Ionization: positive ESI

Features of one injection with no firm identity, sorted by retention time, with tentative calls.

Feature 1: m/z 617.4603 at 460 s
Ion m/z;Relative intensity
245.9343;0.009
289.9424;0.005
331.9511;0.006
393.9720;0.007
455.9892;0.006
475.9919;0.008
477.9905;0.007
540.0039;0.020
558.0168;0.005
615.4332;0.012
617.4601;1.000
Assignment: Best ion formula, uncertain: C32H66NaO9+. This ion alone may not settle the call.

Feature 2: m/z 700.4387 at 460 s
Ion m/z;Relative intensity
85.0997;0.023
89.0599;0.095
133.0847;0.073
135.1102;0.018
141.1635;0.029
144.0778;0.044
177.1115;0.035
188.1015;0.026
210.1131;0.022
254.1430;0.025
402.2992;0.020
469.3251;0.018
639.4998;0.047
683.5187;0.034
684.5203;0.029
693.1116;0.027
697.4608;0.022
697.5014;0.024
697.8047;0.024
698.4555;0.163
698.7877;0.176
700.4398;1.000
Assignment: By mass alone: 141.1635 C10H21+, 89.0599 C4H9O2+. Often a marker: 89.0599 (polyethylene glycol unit); isomers are possible.

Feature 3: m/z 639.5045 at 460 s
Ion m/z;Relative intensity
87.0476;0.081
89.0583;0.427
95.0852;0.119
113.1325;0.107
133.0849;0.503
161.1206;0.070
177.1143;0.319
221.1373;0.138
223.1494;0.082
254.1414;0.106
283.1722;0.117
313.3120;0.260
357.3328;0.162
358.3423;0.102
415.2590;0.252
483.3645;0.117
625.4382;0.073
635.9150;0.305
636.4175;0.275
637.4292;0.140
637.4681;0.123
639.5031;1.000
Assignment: Likely formula C34H70O10 ([M+H]+, ion C34H71O10+).

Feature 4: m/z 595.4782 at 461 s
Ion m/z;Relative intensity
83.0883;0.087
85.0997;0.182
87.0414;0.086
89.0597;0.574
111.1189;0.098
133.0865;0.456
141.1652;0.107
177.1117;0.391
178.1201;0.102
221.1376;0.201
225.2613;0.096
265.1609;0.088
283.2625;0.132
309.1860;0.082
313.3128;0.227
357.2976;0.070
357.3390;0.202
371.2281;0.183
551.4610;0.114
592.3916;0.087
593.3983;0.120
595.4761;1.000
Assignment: Likely formula C32H66O9 ([M+H]+, ion C32H67O9+). A better scan would help confirm this.
Ranked candidates for C32H66O9 [M+H]+: CCCCCCCCCCCCCCCCOCCOCCOCCOCCOCCOCCOCCOCCO: 31%; none of these: 69%
Assigned peaks: 283.2625 C18H35O2+; 371.2281 C16H35O9+; 595.4761 precursor

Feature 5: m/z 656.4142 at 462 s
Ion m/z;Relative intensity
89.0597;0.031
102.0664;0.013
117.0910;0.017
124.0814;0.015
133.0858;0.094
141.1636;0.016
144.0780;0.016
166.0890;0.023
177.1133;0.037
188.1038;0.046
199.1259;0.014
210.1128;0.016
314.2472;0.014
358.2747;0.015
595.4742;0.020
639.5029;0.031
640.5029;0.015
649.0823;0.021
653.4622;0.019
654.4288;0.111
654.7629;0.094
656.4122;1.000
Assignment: By mass alone: 141.1636 C10H21+, 133.0858 C6H13O3+, 117.0910 C6H13O2+, 89.0597 C4H9O2+. Often a marker: 133.0858 (polyethylene glycol unit), 89.0597 (polyethylene glycol unit); isomers are possible.

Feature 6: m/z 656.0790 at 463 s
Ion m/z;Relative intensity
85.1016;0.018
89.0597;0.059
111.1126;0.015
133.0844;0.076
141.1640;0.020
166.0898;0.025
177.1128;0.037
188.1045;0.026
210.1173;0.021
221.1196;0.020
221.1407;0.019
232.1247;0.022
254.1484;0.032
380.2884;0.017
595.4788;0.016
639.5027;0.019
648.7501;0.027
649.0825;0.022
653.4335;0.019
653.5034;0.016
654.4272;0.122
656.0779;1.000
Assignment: By mass alone: 141.1640 C10H21+, 89.0597 C4H9O2+, 85.1016 C6H13+. Often a marker: 89.0597 (polyethylene glycol unit); isomers are possible.

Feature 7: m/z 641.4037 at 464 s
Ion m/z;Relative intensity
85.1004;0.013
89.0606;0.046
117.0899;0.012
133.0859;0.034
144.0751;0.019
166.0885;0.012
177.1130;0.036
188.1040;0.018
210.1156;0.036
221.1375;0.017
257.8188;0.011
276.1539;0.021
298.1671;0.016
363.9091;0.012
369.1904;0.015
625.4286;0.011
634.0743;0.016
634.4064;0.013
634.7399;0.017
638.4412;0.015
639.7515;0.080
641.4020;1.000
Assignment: Best ion formula, uncertain: C36H58NaO8+. A better scan would help confirm this.

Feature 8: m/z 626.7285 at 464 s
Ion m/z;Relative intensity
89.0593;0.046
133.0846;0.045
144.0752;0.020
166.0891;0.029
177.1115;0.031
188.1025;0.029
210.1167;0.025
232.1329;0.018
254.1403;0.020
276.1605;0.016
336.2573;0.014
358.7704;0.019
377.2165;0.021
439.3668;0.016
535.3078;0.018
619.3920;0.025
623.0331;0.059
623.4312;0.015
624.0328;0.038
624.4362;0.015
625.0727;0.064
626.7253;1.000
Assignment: By mass alone: 89.0593 C4H9O2+. Often a marker: 89.0593 (polyethylene glycol unit); isomers are possible.

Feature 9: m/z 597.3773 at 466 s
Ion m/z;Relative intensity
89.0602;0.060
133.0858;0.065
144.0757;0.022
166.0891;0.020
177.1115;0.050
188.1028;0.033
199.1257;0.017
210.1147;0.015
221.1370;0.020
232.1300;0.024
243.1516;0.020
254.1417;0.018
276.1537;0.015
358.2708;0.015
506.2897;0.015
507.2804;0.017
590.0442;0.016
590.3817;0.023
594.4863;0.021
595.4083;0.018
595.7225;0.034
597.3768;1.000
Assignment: By mass alone: 133.0858 C6H13O3+, 89.0602 C4H9O2+. Often a marker: 133.0858 (polyethylene glycol unit), 89.0602 (polyethylene glycol unit); isomers are possible.

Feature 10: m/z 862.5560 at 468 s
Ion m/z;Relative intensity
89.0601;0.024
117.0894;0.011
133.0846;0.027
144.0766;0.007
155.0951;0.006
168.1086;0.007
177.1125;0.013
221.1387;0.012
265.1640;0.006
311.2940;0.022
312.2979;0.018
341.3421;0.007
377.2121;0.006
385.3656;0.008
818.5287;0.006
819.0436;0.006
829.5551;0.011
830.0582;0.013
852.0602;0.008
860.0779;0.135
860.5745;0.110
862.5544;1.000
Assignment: By mass alone: 144.0766 C5H10N3O2+, 89.0601 C4H9O2+. Often a marker: 89.0601 (polyethylene glycol unit); isomers are possible.

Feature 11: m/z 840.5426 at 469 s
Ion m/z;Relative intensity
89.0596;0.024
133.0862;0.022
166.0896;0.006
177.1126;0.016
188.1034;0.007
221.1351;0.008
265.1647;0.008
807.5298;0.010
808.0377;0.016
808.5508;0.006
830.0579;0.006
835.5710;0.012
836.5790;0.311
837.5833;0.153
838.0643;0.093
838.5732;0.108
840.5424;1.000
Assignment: By mass alone: 133.0862 C6H13O3+, 89.0596 C4H9O2+.

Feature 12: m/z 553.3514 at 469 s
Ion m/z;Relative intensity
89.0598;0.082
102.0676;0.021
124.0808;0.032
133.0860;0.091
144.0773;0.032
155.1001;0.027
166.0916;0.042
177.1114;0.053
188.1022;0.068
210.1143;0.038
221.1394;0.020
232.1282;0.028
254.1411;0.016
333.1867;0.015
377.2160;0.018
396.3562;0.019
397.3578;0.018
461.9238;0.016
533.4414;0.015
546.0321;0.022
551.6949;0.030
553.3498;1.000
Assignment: Best ion formula, uncertain: C32H50NaO6+. A better scan would help confirm this.

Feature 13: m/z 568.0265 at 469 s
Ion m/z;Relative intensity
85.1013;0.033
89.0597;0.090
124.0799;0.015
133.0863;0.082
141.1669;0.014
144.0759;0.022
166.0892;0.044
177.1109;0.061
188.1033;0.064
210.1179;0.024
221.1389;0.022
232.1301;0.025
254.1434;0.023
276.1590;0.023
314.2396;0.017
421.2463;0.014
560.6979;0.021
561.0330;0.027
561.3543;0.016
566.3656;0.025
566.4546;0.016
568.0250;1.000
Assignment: By mass alone: 144.0759 C5H10N3O2+, 133.0863 C6H13O3+, 89.0597 C4H9O2+, 85.1013 C6H13+. Often a marker: 133.0863 (polyethylene glycol unit), 89.0597 (polyethylene glycol unit); isomers are possible.

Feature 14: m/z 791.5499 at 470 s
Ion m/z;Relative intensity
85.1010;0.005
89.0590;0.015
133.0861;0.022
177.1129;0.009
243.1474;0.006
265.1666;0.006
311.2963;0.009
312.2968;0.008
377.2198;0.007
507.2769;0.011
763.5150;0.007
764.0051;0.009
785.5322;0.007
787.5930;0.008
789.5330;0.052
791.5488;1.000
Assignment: Best ion formula, uncertain: C40H80NaO13+.

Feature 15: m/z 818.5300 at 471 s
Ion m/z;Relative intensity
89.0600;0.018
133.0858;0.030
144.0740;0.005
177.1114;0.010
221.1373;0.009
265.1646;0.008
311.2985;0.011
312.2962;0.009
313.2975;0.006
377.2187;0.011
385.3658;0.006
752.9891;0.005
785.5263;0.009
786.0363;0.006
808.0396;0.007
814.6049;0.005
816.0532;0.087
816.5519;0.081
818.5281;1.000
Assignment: Best ion formula, uncertain: C46H77NO9P+. A better scan would help confirm this.

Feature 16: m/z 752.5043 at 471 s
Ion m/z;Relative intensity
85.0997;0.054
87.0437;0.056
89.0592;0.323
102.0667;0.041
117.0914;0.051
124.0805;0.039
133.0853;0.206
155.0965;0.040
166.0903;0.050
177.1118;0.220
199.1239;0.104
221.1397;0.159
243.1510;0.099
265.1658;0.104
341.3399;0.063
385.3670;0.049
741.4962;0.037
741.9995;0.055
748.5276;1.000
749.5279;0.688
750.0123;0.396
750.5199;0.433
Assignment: By mass alone: 117.0914 C6H13O2+, 89.0592 C4H9O2+, 87.0437 C4H7O2+. Often a marker: 89.0592 (polyethylene glycol unit); isomers are possible.

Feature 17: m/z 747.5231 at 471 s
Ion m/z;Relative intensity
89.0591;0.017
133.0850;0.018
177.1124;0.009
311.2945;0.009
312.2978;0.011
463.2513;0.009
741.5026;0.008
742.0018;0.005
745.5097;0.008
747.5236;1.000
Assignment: Tentatively CCCCCCCCCCCCCCCCCC(=O)OCCOCCOCCOCCOCCOCCOCCOCCOCCOCCO or a related isomer (C38H76O12, [M+Na]+).
Ranked candidates for C38H76O12 [M+Na]+: CCCCCCCCCCCCCCCCCC(=O)OCCOCCOCCOCCOCCOCCOCCOCCOCCOCCO: 51%; none of these: 49%
Assigned peaks: 89.0591 C4H9O2+; 133.0850 C6H13O3+; 311.2945 C20H39O2+; 463.2513 C20H40NaO10+; 747.5236 precursor

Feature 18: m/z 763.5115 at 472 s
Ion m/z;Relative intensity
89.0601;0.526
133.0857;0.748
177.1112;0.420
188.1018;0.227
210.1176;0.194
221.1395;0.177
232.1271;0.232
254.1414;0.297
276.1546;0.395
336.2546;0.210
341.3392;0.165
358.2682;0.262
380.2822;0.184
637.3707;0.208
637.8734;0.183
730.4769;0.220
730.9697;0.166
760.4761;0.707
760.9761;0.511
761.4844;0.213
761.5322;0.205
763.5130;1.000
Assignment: By mass alone: 133.0857 C6H13O3+, 89.0601 C4H9O2+. Often a marker: 133.0857 (polyethylene glycol unit), 89.0601 (polyethylene glycol unit); isomers are possible.

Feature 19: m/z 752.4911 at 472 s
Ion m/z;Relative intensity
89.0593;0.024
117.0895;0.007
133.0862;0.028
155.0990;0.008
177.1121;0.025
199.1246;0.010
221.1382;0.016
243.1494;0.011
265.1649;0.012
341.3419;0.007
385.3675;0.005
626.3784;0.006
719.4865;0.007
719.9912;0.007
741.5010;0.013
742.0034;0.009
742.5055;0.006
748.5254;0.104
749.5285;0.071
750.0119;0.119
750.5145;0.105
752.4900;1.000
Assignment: By mass alone: 133.0862 C6H13O3+, 89.0593 C4H9O2+. Often a marker: 133.0862 (polyethylene glycol unit), 89.0593 (polyethylene glycol unit); isomers are possible.

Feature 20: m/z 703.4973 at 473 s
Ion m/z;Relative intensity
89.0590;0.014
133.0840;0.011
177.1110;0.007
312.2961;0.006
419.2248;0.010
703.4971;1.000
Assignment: Likely formula C36H72O11 ([M+Na]+, ion C36H72NaO11+). Class: Fatty Acyls. A better scan would help confirm this.
Ranked candidates for C36H72O11 [M+Na]+: CCCCCCCCCCCCCCCCCC(=O)OCCOCCOCCOCCOCCOCCOCCOCCOCCO: 35%; none of these: 65%
Assigned peaks: 89.0590 C4H9O2+; 419.2248 C18H36NaO9+; 703.4971 precursor

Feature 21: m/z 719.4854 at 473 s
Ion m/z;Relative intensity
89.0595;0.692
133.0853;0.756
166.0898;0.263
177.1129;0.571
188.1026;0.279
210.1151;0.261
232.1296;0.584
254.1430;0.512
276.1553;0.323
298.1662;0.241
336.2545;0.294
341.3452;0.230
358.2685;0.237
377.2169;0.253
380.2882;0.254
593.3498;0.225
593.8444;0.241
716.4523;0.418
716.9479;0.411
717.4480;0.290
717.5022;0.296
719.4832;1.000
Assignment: By mass alone: 89.0595 C4H9O2+. Often a marker: 89.0595 (polyethylene glycol unit); isomers are possible.

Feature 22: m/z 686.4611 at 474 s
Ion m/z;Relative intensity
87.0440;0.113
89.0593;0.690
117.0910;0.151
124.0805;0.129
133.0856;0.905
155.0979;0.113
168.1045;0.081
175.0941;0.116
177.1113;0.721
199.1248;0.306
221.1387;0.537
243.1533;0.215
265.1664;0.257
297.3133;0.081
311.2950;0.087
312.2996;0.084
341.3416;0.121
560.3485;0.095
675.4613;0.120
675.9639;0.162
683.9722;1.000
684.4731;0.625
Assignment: By mass alone: 133.0856 C6H13O3+, 117.0910 C6H13O2+, 89.0593 C4H9O2+, 87.0440 C4H7O2+. Often a marker: 133.0856 (polyethylene glycol unit), 89.0593 (polyethylene glycol unit); isomers are possible.
